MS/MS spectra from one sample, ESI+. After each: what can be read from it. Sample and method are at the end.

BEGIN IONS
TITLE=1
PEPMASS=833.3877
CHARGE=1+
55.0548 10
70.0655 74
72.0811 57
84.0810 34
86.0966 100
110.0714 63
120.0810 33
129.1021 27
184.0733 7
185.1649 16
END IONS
Small ions: 129.1021 C6H13N2O+, 120.0810 C8H10N+, 110.0714 C5H8N3+, 86.0966 C5H12N+, 84.0810 C5H10N+, 72.0811 C4H10N+, 70.0655 C4H8N+, 55.0548 C4H7+. Often a marker: 120.0810 (phenylalanine immonium), 110.0714 (histidine immonium), 84.0810 (lysine or pipecolate immonium); isomers are possible. No formula scored well. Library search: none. Retention 3.6 min.

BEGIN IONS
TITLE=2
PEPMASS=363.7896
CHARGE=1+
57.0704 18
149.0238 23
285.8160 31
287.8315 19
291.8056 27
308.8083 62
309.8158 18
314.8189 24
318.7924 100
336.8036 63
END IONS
Likely inorganic or metal-containing ion. (p = 0.80). Retention 8.5 min.

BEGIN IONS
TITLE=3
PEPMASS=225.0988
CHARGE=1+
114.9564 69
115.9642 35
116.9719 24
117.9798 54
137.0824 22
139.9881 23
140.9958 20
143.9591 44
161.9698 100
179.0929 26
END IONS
Tentative composition C9H13N4O3+. The call may need more than this one scan. Much of the strong signal is not assigned to this ion. Retention 7.5 min.

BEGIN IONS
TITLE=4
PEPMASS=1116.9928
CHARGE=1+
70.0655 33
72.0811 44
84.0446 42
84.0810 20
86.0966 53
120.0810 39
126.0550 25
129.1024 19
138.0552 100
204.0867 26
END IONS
Small ions: 138.0552 C7H8NO2+, 129.1024 C6H13N2O+, 126.0550 C6H8NO2+, 120.0810 C8H10N+, 86.0966 C5H12N+, 84.0810 C5H10N+, 84.0446 C4H6NO+, 72.0811 C4H10N+, 70.0655 C4H8N+. Often a marker: 120.0810 (phenylalanine immonium), 86.0966 (leucine or isoleucine immonium), 84.0810 (lysine or pipecolate immonium); isomers are possible. No formula scored well. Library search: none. Retention 4.1 min.

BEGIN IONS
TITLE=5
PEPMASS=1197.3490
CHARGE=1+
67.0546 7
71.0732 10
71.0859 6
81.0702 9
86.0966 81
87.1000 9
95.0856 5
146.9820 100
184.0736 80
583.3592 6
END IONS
Small ions: 95.0856 C7H11+, 86.0966 C5H12N+, 81.0702 C6H9+, 71.0859 C5H11+, 67.0546 C5H7+. No formula scored well. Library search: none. Retention 6.9 min.

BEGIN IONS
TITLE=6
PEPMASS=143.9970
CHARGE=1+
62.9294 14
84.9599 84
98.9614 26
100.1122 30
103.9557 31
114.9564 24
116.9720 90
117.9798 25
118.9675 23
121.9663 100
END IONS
Likely inorganic or metal-containing ion. (p = 0.80). Retention 4.1 min.

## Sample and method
Mass spectrometer: Q Exactive
Run type: blank
Method: C18 positive mode DDA Q Exactive
Study: Maternal Infant Mouse Antibiotics
Keywords: antibiotics, milk
